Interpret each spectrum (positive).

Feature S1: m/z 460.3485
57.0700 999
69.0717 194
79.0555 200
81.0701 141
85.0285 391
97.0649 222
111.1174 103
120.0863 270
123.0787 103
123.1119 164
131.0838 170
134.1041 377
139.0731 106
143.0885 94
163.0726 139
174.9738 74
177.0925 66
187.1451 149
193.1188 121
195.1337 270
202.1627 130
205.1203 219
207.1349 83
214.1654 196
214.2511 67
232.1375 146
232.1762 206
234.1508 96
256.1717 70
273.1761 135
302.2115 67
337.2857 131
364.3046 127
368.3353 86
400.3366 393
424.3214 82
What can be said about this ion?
Tentative composition C29H47O4+. What was isolated is the M+1 isotope of that ion. RT = 14.3 min

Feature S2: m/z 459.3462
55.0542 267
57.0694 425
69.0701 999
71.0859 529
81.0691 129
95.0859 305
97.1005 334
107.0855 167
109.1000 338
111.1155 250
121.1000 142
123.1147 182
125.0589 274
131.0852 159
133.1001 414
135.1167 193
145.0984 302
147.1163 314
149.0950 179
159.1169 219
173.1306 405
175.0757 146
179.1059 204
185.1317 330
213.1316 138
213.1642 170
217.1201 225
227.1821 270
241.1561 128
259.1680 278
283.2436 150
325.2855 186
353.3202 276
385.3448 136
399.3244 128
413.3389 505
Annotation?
Tentative composition C29H47O4+. RT = 14.3 min

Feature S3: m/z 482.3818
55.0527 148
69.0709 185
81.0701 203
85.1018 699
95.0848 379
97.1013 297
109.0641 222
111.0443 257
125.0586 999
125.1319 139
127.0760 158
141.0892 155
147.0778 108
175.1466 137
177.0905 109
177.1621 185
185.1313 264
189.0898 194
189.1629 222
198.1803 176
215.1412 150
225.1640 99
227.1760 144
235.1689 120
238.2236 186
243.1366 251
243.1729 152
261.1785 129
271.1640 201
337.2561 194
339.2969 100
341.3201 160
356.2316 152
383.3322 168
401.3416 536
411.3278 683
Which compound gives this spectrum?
Low-mass fragments fit 127.0760 C7H11O2+, 125.1319 C9H17+, 111.0443 C6H7O2+, 97.1013 C7H13+, 85.1018 C6H13+, 81.0701 C6H9+. RT = 13.5 min

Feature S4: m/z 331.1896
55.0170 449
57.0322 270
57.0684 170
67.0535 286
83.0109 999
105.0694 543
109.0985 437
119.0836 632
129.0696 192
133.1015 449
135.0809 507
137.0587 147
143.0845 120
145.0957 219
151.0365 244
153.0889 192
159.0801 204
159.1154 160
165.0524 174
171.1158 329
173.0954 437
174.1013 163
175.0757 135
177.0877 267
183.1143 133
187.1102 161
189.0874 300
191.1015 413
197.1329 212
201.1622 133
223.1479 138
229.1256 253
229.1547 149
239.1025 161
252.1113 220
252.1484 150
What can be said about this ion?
Ion C20H27O4+, likely [M+H]+ of C20H26O4; structure open. RT = 13.5 min

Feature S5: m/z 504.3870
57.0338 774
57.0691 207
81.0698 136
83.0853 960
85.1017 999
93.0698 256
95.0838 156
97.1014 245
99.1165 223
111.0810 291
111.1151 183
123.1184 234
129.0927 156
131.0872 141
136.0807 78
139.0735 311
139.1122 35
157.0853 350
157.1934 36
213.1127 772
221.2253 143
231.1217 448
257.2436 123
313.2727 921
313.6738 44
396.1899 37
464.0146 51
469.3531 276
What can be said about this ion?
Losses from the precursor: H2O + NH3 to 469.3531. Ion C27H54NO7+, likely [M+NH4]+ of C27H50O7; structure open. Class: Glycerolipids. RT = 14.3 min

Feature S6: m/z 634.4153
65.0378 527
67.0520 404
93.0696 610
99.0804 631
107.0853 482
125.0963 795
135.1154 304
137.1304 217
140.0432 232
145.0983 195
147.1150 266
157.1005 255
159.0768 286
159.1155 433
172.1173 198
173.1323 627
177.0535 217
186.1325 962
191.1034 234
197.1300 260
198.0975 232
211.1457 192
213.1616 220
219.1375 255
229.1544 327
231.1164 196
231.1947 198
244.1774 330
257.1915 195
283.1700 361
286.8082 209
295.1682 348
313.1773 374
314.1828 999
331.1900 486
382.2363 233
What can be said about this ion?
Low-mass fragments fit 173.1323 C13H17+, 159.0768 C6H11N2O3+, 125.0963 C8H13O+, 107.0853 C8H11+, 99.0804 C6H11O+, 93.0696 C7H9+. RT = 14.0 min

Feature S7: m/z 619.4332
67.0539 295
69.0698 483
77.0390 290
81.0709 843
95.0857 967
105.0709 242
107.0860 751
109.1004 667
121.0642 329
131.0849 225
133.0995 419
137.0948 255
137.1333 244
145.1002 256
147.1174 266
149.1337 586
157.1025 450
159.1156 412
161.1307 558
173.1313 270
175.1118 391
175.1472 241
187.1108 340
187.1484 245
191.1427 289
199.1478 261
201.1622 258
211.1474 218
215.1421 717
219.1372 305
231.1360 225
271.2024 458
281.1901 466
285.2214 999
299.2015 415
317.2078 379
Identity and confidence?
Tentative composition C40H59O5+. RT = 13.8 min

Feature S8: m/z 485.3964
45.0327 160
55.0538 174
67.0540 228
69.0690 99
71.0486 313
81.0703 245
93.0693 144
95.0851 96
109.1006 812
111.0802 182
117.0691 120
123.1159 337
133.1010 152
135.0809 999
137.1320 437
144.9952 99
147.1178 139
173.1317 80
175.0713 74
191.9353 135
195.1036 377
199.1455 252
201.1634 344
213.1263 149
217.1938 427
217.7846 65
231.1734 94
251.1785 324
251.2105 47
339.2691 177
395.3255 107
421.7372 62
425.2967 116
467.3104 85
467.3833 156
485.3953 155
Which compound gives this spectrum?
Ion C32H53O3+, likely [M+H]+ of C32H52O3; structure open. RT = 14.1 min

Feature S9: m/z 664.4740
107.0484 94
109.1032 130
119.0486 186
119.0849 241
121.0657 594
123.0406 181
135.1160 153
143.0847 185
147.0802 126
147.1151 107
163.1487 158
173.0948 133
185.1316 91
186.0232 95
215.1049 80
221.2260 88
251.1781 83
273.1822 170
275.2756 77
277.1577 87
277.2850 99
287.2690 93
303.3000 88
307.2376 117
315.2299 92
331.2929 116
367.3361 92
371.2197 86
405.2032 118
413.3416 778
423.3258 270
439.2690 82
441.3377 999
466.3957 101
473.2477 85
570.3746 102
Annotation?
Low-mass fragments fit 163.1487 C12H19+, 119.0849 C9H11+. RT = 13.8 min

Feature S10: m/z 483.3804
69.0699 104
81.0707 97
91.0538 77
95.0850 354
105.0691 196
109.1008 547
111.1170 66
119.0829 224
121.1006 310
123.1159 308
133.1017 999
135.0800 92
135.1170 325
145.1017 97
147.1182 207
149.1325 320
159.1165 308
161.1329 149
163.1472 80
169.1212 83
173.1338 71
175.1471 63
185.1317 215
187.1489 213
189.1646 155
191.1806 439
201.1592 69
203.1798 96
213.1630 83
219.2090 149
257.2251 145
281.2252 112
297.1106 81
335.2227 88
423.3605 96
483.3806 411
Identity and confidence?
Ion C32H51O3+, likely [M+H]+ of C32H50O3; structure open. Class: Prenol lipids. RT = 13.7 min

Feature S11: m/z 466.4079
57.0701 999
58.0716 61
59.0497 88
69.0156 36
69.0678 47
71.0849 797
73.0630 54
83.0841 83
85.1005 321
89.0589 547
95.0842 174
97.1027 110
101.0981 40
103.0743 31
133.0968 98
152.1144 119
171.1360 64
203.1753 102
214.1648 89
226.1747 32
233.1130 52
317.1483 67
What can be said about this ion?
Low-mass fragments fit 133.0968 C5H13N2O2+, 85.1005 C6H13+, 71.0849 C5H11+, 59.0497 C3H7O+, 57.0701 C4H9+. RT = 14.2 min

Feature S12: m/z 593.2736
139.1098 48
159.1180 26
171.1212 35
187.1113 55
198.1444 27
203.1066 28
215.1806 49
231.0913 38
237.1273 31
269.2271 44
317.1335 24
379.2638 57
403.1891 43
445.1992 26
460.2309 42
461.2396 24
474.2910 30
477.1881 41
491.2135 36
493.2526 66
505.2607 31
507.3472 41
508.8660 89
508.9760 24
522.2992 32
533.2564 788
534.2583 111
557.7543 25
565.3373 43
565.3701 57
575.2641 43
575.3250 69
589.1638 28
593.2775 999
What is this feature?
Losses from the precursor: C2H4O2 to 533.2564. Tentative composition C35H37N4O5+. RT = 14.1 min

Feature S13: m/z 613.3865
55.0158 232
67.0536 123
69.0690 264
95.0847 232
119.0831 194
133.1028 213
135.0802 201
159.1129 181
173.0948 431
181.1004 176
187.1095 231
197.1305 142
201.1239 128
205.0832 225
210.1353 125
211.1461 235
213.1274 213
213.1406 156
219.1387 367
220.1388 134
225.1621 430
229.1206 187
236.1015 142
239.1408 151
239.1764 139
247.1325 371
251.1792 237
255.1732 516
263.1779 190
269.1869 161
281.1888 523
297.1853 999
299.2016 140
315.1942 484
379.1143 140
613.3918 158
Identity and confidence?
Tentative composition C40H53O5+. RT = 13.9 min

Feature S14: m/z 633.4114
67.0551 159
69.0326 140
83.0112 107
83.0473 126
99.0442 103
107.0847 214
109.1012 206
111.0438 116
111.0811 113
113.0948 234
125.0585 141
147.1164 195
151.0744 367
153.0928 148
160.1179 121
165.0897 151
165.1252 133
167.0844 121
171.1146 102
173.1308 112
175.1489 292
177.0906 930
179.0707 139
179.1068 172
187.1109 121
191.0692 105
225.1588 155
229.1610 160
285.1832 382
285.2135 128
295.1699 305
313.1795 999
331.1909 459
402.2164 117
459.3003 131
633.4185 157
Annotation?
Low-mass fragments fit 147.1164 C11H15+, 111.0811 C7H11O+, 109.1012 C8H13+, 99.0442 C5H7O2+. RT = 14.0 min

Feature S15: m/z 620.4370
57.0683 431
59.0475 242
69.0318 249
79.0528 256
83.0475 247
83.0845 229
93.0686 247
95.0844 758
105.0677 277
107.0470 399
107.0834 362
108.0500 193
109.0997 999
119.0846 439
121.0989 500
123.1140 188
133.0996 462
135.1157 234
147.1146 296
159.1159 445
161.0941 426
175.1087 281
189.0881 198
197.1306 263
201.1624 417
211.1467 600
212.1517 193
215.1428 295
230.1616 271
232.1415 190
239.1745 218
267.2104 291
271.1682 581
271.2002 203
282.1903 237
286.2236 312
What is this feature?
Tentative composition C40H59O5+. What was isolated is the M+1 isotope of that ion. RT = 13.8 min

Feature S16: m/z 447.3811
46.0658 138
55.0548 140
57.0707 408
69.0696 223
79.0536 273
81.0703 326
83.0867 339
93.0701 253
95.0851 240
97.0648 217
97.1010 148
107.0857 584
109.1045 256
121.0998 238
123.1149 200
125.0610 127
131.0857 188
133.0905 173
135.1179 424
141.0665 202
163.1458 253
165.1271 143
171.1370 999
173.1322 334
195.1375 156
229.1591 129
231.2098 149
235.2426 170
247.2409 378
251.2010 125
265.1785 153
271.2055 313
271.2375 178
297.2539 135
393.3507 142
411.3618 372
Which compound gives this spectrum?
Losses from the precursor: 2 H2O to 411.3618, 3 H2O to 393.3507. Tentative composition C29H51O3+. RT = 13.7 min

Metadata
Source: Sandwithia guyanensis
MS platform: 6520 Quadrupole Time-of-Flight LC/MS
Preparation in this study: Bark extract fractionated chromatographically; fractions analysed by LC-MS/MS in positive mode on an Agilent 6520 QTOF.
Sample metadata: material: bark; fraction: F9
Data set: Sandwithia guyanensis extract and fractions
